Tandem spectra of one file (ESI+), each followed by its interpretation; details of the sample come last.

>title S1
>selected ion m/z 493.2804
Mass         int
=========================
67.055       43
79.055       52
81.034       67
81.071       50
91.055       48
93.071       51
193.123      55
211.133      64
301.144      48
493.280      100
Ion formula probably C27H41O8+. CE 27.5.
Assigned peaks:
- 493.280 C27H41O8+ (precursor)
- 301.144 C18H21O4+ loss of C9H20O4
- 211.133 C12H19O3+
- 193.123 C12H17O2+
- 93.071 C7H9+
- 91.055 C7H7+
- 81.071 C6H9+
- 81.034 C5H5O+
- 79.055 C6H7+
- 67.055 C5H7+

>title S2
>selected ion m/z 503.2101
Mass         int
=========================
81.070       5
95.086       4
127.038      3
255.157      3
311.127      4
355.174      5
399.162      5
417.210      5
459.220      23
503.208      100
Precursor loses CO2 to 459.220, C3H2O3 to 417.210. Fragments with one fitting formula: 95.086 C7H11+, 81.070 C6H9+. CE 27.5.

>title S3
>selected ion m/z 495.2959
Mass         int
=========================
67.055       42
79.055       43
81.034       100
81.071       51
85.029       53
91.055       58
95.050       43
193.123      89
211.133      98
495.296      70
Ion formula probably C27H43O8+. CE 27.5.
Assigned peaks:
- 495.296 C27H43O8+ (precursor)
- 211.133 C12H19O3+
- 193.123 C12H17O2+
- 95.050 C6H7O+
- 91.055 C7H7+
- 85.029 C4H5O2+
- 81.071 C6H9+
- 81.034 C5H5O+
- 79.055 C6H7+
- 67.055 C5H7+

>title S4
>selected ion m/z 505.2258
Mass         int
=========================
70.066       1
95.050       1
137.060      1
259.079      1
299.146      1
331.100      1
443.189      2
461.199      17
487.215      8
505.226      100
Ion formula probably C21H38NaO12+. CE 27.5.
Assigned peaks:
- 505.226 C21H38NaO12+ (precursor)
- 487.215 C21H36NaO11+ loss of H2O
- 461.199 C19H34NaO11+ loss of C2H4O
- 443.189 C19H32NaO10+ loss of C2H6O2
- 331.100 C12H20NaO9+ loss of C9H18O3
- 259.079 C9H16NaO7+
- 137.060 C8H9O2+
- 95.050 C6H7O+

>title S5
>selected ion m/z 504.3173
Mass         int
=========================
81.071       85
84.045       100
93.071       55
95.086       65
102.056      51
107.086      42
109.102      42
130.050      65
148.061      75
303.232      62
Ion formula probably C25H46NO9+. CE 27.5.
Assigned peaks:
- 148.061 C5H10NO4+
- 130.050 C5H8NO3+
- 109.102 C8H13+
- 107.086 C8H11+
- 102.056 C4H8NO2+
- 95.086 C7H11+
- 93.071 C7H9+
- 84.045 C4H6NO+
- 81.071 C6H9+

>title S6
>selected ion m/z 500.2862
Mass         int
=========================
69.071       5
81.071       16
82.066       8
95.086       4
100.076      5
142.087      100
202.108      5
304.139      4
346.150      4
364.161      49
Candidate ion formulas, none certain: C25H42NO9+ (61% of fragment height). Assuming C25H42NO9+: peaks explained: 364.161 C15H26NO9+, 202.108 C9H16NO4+, 81.071 C6H9+, 69.071 C5H9+. CE 27.5.

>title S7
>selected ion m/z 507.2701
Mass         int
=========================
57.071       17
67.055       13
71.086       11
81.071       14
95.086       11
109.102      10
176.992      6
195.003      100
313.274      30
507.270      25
Probably LPG 16:0, C22H45O9P, as [M+Na]+. CE 27.5.
Assigned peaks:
- 507.270 C22H45NaO9P+ (precursor)
- 313.274 C19H37O3+ loss of C3H8NaO6P
- 195.003 C3H9NaO6P+
- 176.992 C3H7NaO5P+
- 109.102 C8H13+
- 95.086 C7H11+
- 81.071 C6H9+
- 71.086 C5H11+
- 67.055 C5H7+
- 57.071 C4H9+

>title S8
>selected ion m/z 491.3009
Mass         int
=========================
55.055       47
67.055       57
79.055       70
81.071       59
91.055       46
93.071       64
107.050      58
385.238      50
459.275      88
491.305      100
Precursor loses CH4O to 459.275. Fragments with one fitting formula: 107.050 C7H7O+, 93.071 C7H9+, 91.055 C7H7+. Often a marker: 91.055 (benzyl or tropylium); isomers are possible. CE 27.5.

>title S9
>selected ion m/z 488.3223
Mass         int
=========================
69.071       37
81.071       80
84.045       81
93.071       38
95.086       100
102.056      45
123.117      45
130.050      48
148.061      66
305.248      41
C25H46NO8+; most likely C25H45NO8 as [M+H]+. No structure assigned. CE 27.5.
Assigned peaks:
- 305.248 C20H33O2+ loss of C5H13NO6
- 148.061 C5H10NO4+
- 130.050 C5H8NO3+
- 123.117 C9H15+
- 102.056 C4H8NO2+
- 95.086 C7H11+
- 93.071 C7H9+
- 84.045 C4H6NO+
- 81.071 C6H9+
- 69.071 C5H9+

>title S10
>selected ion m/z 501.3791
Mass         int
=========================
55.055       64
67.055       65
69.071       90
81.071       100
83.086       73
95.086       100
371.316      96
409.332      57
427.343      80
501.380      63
Fragments with one fitting formula: 95.086 C7H11+. CE 27.5.

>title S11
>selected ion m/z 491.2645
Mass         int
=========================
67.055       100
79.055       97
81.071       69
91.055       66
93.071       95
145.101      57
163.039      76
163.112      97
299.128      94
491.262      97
Fragments with one fitting formula: 163.112 C11H15O+, 145.101 C11H13+, 93.071 C7H9+, 91.055 C7H7+. Often a marker: 91.055 (benzyl or tropylium); isomers are possible. CE 27.5.

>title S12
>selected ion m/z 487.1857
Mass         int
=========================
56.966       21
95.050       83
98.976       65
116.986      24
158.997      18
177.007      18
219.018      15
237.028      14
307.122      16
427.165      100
Precursor loses C2H4O2 to 427.165, C6H12O6 to 307.122. Fragments with one fitting formula: 95.050 C6H7O+. CE 27.5.

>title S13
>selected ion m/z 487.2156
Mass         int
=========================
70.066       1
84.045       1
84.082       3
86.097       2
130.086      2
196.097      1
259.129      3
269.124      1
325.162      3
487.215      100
Precursor loses C6H10O5 to 325.162. Fragments with one fitting formula: 130.086 C6H12NO2+, 86.097 C5H12N+, 84.045 C4H6NO+. Often a marker: 86.097 (leucine or isoleucine immonium), 84.045 (glutamate or glutamine fragment); isomers are possible. CE 27.5.

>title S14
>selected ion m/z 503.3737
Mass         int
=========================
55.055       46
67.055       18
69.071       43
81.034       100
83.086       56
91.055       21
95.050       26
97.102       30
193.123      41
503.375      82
Ion formula probably C31H51O5+. CE 27.5.
Assigned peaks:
- 503.375 C31H51O5+ (precursor)
- 193.123 C12H17O2+
- 97.102 C7H13+
- 95.050 C6H7O+
- 91.055 C7H7+
- 83.086 C6H11+
- 81.034 C5H5O+
- 69.071 C5H9+
- 67.055 C5H7+
- 55.055 C4H7+

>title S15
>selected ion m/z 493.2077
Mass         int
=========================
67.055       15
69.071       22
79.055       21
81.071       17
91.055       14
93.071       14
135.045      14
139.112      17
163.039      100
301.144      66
Ion formula probably C25H33O10+. CE 27.5.
Assigned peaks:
- 301.144 C18H21O4+ loss of C7H12O6
- 163.039 C9H7O3+
- 139.112 C9H15O+
- 135.045 C8H7O2+
- 93.071 C7H9+
- 91.055 C7H7+
- 81.071 C6H9+
- 79.055 C6H7+
- 69.071 C5H9+
- 67.055 C5H7+

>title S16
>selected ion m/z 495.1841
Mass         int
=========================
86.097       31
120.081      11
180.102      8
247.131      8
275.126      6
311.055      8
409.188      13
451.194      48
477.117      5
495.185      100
Precursor loses CO2 to 451.194. Fragments with one fitting formula: 120.081 C8H10N+, 86.097 C5H12N+. Often a marker: 120.081 (phenylalanine immonium), 86.097 (leucine or isoleucine immonium); isomers are possible. CE 27.5.

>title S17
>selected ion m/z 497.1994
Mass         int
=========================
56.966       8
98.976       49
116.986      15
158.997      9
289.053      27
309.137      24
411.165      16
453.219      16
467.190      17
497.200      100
Precursor loses CH2O to 467.190. CE 27.5.

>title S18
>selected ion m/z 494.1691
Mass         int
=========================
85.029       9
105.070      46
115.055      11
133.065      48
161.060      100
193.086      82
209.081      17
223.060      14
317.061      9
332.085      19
Fragments with one fitting formula: 115.055 C9H7+, 105.070 C8H9+, 85.029 C4H5O2+. CE 27.5.

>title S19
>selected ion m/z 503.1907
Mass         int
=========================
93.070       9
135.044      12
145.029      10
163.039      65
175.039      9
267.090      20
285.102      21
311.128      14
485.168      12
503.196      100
Fragments with one fitting formula: 93.070 C7H9+. CE 27.5.

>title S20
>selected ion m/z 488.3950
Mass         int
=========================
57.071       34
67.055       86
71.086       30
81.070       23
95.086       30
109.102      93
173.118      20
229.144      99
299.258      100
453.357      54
Ion formula probably C27H54NO6+. CE 27.5.
Assigned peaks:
- 453.357 C27H49O5+ loss of H2O + NH3
- 299.258 C18H35O3+ loss of C9H19NO3
- 229.144 C12H21O4+
- 173.118 C9H17O3+
- 109.102 C8H13+
- 95.086 C7H11+
- 81.070 C6H9+
- 71.086 C5H11+
- 67.055 C5H7+
- 57.071 C4H9+

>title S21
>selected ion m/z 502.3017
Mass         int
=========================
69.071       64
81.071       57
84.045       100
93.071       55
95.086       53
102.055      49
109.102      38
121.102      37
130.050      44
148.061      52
Ion formula probably C25H44NO9+. CE 27.5.
Assigned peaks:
- 148.061 C5H10NO4+
- 130.050 C5H8NO3+
- 121.102 C9H13+
- 109.102 C8H13+
- 102.055 C4H8NO2+
- 95.086 C7H11+
- 93.071 C7H9+
- 84.045 C4H6NO+
- 81.071 C6H9+
- 69.071 C5H9+

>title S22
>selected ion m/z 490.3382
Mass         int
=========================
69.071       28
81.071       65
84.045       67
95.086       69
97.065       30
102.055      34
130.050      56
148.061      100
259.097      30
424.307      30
Fragments with one fitting formula: 148.061 C5H10NO4+, 130.050 C5H8NO3+, 102.055 C4H8NO2+, 97.065 C6H9O+, 95.086 C7H11+. CE 27.5.

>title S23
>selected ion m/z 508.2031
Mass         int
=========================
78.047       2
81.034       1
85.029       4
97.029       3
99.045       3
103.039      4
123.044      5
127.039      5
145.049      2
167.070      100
[M+NH4]+ of C21H30O13; a weak lead is Tectoruside, COc1cc(C(C)=O)ccc1OC1OC(COC2OC(CO)C(O)C(O)C2O)C(O)C(O)C1O or something close to it. Class: Organooxygen compounds. CE 27.5.
Assigned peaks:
- 167.070 C9H11O3+
- 127.039 C6H7O3+
- 123.044 C7H7O2+
Ranked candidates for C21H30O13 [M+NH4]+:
- 0.13 Tectoruside, COc1cc(C(C)=O)ccc1OC1OC(COC2OC(CO)C(O)C(O)C2O)C(O)C(O)C1O
- 0.04 COc1cc(CO)cc(OC)c1OC1OC(COC(=O)CC(C)(O)CC(=O)O)C(O)C(O)C1O (in silico)
- 0.83 something else

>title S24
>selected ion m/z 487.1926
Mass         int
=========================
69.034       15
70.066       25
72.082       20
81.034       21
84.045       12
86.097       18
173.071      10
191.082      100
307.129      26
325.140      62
C21H31N2O11+; most likely C21H30N2O11 as [M+H]+. No structure assigned. CE 27.5.
Assigned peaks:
- 325.140 C15H21N2O6+ loss of C6H10O5
- 307.129 C15H19N2O5+ loss of C6H12O6
- 191.082 C10H11N2O2+
- 173.071 C10H9N2O+
- 86.097 C5H12N+
- 84.045 C4H6NO+
- 81.034 C5H5O+
- 72.082 C4H10N+
- 70.066 C4H8N+
- 69.034 C4H5O+

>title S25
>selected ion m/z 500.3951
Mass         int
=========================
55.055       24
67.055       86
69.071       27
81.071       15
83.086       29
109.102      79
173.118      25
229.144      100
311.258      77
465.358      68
C28H54NO6+; most likely C28H50O6 as [M+NH4]+. No structure assigned. CE 27.5.
Assigned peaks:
- 465.358 C28H49O5+ loss of H2O + NH3
- 311.258 C19H35O3+ loss of C9H19NO3
- 229.144 C12H21O4+
- 173.118 C9H17O3+
- 109.102 C8H13+
- 83.086 C6H11+
- 81.071 C6H9+
- 69.071 C5H9+
- 67.055 C5H7+
- 55.055 C4H7+

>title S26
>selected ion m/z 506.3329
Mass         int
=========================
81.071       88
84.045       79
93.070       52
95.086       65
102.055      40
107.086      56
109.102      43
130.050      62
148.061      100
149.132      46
C25H48NO9+; most likely C25H47NO9 as [M+H]+. No structure assigned. CE 27.5.
Assigned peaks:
- 149.132 C11H17+
- 148.061 C5H10NO4+
- 130.050 C5H8NO3+
- 109.102 C8H13+
- 107.086 C8H11+
- 102.055 C4H8NO2+
- 95.086 C7H11+
- 93.070 C7H9+
- 84.045 C4H6NO+
- 81.071 C6H9+

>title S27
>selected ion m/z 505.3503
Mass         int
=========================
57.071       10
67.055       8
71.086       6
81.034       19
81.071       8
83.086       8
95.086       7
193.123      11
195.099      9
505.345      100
Fragments with one fitting formula: 95.086 C7H11+, 83.086 C6H11+. CE 27.5.

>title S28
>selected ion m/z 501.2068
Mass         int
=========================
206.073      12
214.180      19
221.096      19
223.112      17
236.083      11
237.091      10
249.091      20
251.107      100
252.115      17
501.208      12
Ion formula probably C34H29O4+. CE 27.5.
Assigned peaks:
- 501.208 C34H29O4+ (precursor)
- 252.115 C17H16O2+•
- 251.107 C17H15O2+
- 249.091 C17H13O2+
- 237.091 C16H13O2+
- 236.083 C16H12O2+•
- 223.112 C16H15O+
- 221.096 C16H13O+
- 206.073 C15H10O+•

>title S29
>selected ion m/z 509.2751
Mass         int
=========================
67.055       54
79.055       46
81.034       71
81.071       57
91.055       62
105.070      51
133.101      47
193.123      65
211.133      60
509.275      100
Ion formula probably C27H41O9+. CE 27.5.
Assigned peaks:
- 509.275 C27H41O9+ (precursor)
- 211.133 C12H19O3+
- 193.123 C12H17O2+
- 133.101 C10H13+
- 105.070 C8H9+
- 91.055 C7H7+
- 81.071 C6H9+
- 81.034 C5H5O+
- 79.055 C6H7+
- 67.055 C5H7+

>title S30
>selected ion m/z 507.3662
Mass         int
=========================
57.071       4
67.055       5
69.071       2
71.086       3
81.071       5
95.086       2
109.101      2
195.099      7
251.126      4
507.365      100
C28H52NaO6+; most likely C28H52O6 as [M+Na]+. No structure assigned. CE 27.5.
Assigned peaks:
- 507.365 C28H52NaO6+ (precursor)
- 251.126 C12H20NaO4+
- 195.099 C9H16NaO3+
- 109.101 C8H13+
- 95.086 C7H11+
- 81.071 C6H9+
- 71.086 C5H11+
- 69.071 C5H9+
- 67.055 C5H7+
- 57.071 C4H9+

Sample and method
Source given for the study: Juncus setchuensis
Acquired on: Q Exactive
Data set: Reference metabolome of Juncus setchuensis, several tissues, redundant spectra removed
